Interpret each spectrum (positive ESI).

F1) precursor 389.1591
big peaks [40-100%]: m/z 177.055 [C10H9O3+] / 181.050 [C9H9O4+] / 209.081 [C11H13O4+ loss of C10H12O3]
mid-size peaks [10-40%]: m/z 55.018 [C3H3O+] / 99.044 [C5H7O2+] / 107.086 [C8H11+] / 123.080 / 125.096 / 137.060 [C8H9O2+] / 149.060 [C9H9O2+] / 153.055 [C8H9O3+] / 163.075 [C10H11O2+] / 167.070 [C9H11O3+] / 175.076 [C11H11O2+] / 189.091 [C12H13O2+] / 327.122 [C19H19O5+ loss of C2H6O2] / 339.123 [C20H19O5+ loss of CH6O2] / 389.159 [precursor]
Result: [M+H]+ of C21H24O7; a weak lead is Medioresil, COc1cc(C2OCC3C(c4cc(OC)c(O)c(OC)c4)OCC23)ccc1O or something close to it. Eluted at 154 s.
Chance of each structure for C21H24O7 [M+H]+: Medioresil, COc1cc(C2OCC3C(c4cc(OC)c(O)c(OC)c4)OCC23)ccc1O 30%; something else 70%

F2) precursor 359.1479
big peaks [40-100%]: m/z 81.070 [C6H9+] / 83.086 [C6H11+] / 93.070 [C7H9+] / 95.086 [C7H11+] / 97.065 [C6H9O+] / 99.044 [C5H7O2+] / 107.086 [C8H11+] / 109.065 [C7H9O+] / 109.101 [C8H13+] / 111.080 [C7H11O+] / 123.080 / 125.096 / 139.075 [C8H11O2+] / 153.091 [C9H13O2+] / 157.086 [C8H13O3+] / 185.117 [C10H17O3+ loss of C10H6O3] / 289.179 / 307.190
Result: Ion formula probably C20H23O6+. Eluted at 154 s.

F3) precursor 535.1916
big peaks [40-100%]: m/z 137.060 [C8H9O2+] / 145.086 [C7H13O3+] / 185.081 [C9H13O4+]
mid-size peaks [10-40%]: m/z 71.049 [C4H7O+] / 95.049 [C6H7O+] / 107.049 [C7H7O+] / 123.080 / 125.096 / 127.075 [C7H11O2+] / 133.065 [C9H9O+] / 153.055 [C8H9O3+] / 161.060 [C10H9O2+] / 167.071 [C9H11O3+] / 175.076 [C11H11O2+] / 203.070 [C12H11O3+] / 297.111 / 337.106 / 351.122
Result: A weak lead: PA 18:2;O4, C21H37O12P, [M+Na]+. Another ion of the same compound would help confirm this. Eluted at 157 s.

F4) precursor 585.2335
big peaks [40-100%]: m/z 151.039 [C8H7O3+] / 327.122 [C19H19O5+] / 359.149 [C20H23O6+]
mid-size peaks [10-40%]: m/z 95.049 [C6H7O+] / 107.086 [C8H11+] / 109.065 [C7H9O+] / 125.060 [C7H9O2+] / 125.096 / 137.060 [C8H9O2+] / 140.068 / 153.055 [C8H9O3+] / 167.070 [C9H11O3+] / 181.050 [C9H9O4+] / 189.091 [C12H13O2+] / 219.102 [C13H15O3+] / 329.138 [C19H21O5+] / 360.153 / 371.149 [C21H23O6+]
Result: C31H37O11+; most likely C31H36O11 as [M+H]+. No structure assigned. A better scan would help confirm this. Eluted at 161 s.
Chance of each structure for C31H36O11 [M+H]+: COc1cc(C(=O)C(CO)Oc2c(OC)cc(C3Oc4c(OC)cc(CCCO)cc4C3CO)cc2OC)ccc1O (in silico) 12%; something else 88%

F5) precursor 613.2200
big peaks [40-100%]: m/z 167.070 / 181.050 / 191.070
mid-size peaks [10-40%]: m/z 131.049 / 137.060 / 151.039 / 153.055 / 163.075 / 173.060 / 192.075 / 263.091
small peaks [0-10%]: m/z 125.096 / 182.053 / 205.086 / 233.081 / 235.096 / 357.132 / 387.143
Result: Formula candidates: C22H37N4O16+, score 0.09. Eluted at 171 s.

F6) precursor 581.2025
big peaks [40-100%]: m/z 151.039 [C8H7O3+] / 153.055 [C8H9O3+] / 323.091 [C19H15O5+] / 355.118 [C20H19O6+]
mid-size peaks [10-40%]: m/z 107.049 [C7H7O+] / 111.044 [C6H7O2+] / 125.060 [C7H9O2+] / 245.081 [C14H13O4+] / 267.101 [C17H15O3+] / 295.096 [C18H15O4+] / 324.095 / 356.122
small peaks [0-10%]: m/z 121.028 [C7H5O2+] / 125.096 / 167.070 [C9H11O3+] / 252.078 / 353.102 [C20H17O6+] / 367.118 [C21H19O6+]
Result: Ion formula probably C31H33O11+. Eluted at 172 s.

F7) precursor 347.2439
big peaks [40-100%]: m/z 67.055 [C5H7+] / 81.070 [C6H9+] / 83.086 [C6H11+] / 93.070 [C7H9+] / 95.086 [C7H11+] / 97.101 [C7H13+] / 107.086 [C8H11+] / 109.101 [C8H13+] / 121.101 / 125.096 / 139.112 [C9H15O+] / 155.107 [C9H15O2+ loss of C9H20O4] / 173.117 [C9H17O3+ loss of C9H18O3] / 275.200 [C18H27O2+ loss of H8O4] / 293.211 [C18H29O3+ loss of 3 H2O]
mid-size peaks [10-40%]: m/z 79.054 [C6H7+] / 133.101 / 233.078
Result: C18H35O6+; most likely C18H34O6 as [M+H]+. No structure assigned. Likely class: Fatty Acyls. Eluted at 179 s.
Chance of each structure for C18H34O6 [M+H]+: Phloionic acid, O=C(O)CCCCCCCC(O)C(O)CCCCCCCC(=O)O 30%; 13-(2,3-dihydroxycyclopentyl)-6,7-dihydroxytridecanoic acid, O=C(O)CCCCC(O)C(O)CCCCCCC1CCC(O)C1O 4%; something else 66%

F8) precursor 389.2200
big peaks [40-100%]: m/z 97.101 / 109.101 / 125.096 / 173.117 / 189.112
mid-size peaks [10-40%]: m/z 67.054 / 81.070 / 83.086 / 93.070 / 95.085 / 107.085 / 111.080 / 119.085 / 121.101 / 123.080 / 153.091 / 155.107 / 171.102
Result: By mass alone: 119.085 C9H11+, 109.101 C8H13+, 107.085 C8H11+, 97.101 C7H13+, 95.085 C7H11+, 93.070 C7H9+, 83.086 C6H11+, 81.070 C6H9+, 67.054 C5H7+. Eluted at 184 s.

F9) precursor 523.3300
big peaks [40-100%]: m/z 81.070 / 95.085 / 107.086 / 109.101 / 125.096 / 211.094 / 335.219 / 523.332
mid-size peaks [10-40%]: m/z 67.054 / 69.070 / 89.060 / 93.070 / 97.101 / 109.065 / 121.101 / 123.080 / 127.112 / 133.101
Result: By mass alone: 109.101 C8H13+, 107.086 C8H11+, 97.101 C7H13+, 95.085 C7H11+, 93.070 C7H9+, 89.060 C4H9O2+, 81.070 C6H9+, 69.070 C5H9+, 67.054 C5H7+. Eluted at 214 s.

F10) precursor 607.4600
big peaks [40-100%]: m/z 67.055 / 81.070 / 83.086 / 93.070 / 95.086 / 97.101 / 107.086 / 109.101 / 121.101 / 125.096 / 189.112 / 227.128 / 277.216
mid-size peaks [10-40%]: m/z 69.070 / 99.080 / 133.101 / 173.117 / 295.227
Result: Formula candidates: C36H63O7+, score 0.17. By mass alone: 109.101 C8H13+, 107.086 C8H11+, 97.101 C7H13+, 95.086 C7H11+, 93.070 C7H9+, 83.086 C6H11+, 81.070 C6H9+, 69.070 C5H9+, 67.055 C5H7+. Eluted at 221 s.

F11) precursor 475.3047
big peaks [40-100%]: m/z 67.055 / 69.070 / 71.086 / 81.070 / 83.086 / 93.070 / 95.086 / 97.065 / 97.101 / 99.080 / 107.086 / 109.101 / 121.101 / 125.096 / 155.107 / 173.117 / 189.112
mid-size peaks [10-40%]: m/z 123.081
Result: Formula candidates: C28H43O6+, score 0.61. Under C28H43O6+: main product ions: 189.112 C9H17O4+, 173.117 C9H17O3+, 155.107 C9H15O2+, 109.101 C8H13+, 107.086 C8H11+, 99.080 C6H11O+, 97.101 C7H13+, 97.065 C6H9O+, 95.086 C7H11+, 93.070 C7H9+, 83.086 C6H11+, 81.070 C6H9+, 71.086 C5H11+, 69.070 C5H9+, 67.055 C5H7+. Eluted at 240 s.

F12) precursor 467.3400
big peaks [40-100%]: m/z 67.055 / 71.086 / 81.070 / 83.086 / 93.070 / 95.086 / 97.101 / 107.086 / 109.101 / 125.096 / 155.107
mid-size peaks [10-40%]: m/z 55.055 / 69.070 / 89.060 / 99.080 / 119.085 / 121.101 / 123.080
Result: By mass alone: 119.085 C9H11+, 109.101 C8H13+, 107.086 C8H11+, 97.101 C7H13+, 95.086 C7H11+, 93.070 C7H9+, 89.060 C4H9O2+, 83.086 C6H11+, 81.070 C6H9+, 71.086 C5H11+, 69.070 C5H9+, 67.055 C5H7+, 55.055 C4H7+. Eluted at 249 s.

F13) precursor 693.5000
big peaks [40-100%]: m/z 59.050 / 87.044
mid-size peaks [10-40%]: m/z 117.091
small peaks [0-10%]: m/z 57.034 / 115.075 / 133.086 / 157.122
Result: Formula candidates: C44H70O4P+, score 0.13. By mass alone: 87.044 C4H7O2+, 59.050 C3H7O+, 57.034 C3H5O+. Eluted at 340 s.

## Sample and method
Organism: Homo sapiens
Instrument: Q Exactive
Time: day 1
Extract: ethanol-water (9:1)
Method: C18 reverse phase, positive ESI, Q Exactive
Material: oral cavity swab
Repository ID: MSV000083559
